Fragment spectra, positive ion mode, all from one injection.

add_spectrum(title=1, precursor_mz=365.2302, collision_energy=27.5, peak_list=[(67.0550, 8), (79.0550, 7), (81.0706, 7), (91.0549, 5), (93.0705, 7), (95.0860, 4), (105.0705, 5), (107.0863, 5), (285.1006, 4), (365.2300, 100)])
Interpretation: By mass alone: 95.0860 C7H11+. No confident formula. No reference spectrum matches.

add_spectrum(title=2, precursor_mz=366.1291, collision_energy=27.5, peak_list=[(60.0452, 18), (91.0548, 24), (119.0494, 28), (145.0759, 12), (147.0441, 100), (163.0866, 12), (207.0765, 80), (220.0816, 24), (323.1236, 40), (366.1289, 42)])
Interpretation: Precursor loses HNCO to 323.1236. Tentative formulas, best first: C16H20N3O7+ 0.88. The first would be C16H19N3O7 as [M+H]+. Assuming C16H20N3O7+: fragments: 323.1236 C15H19N2O6+, 220.0816 C8H14NO6+, 207.0765 C10H11N2O3+, 163.0866 C9H11N2O+, 147.0441 C9H7O2+, 145.0759 C9H9N2+, 119.0494 C8H7O+, 91.0548 C7H7+, 60.0452 C2H6NO+. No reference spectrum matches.

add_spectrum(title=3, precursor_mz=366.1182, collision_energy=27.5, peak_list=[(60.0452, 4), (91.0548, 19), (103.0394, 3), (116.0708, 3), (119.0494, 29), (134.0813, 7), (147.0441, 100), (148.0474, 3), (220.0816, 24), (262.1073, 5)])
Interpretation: Tentative composition C17H20NO8+.
Peaks:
- 91.0548 C7H7+
- 119.0494 C8H7O+
- 134.0813 C5H12NO3+
- 147.0441 C9H7O2+
- 220.0816 C8H14NO6+ loss of C9H6O2
- 262.1073 C14H16NO4+ loss of C3H4O4

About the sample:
Organism listed for the study: Indigofera bungeana
MS platform: Q Exactive
Dataset: Reference metabolome of Indigofera bungeana, several tissues, redundant spectra removed
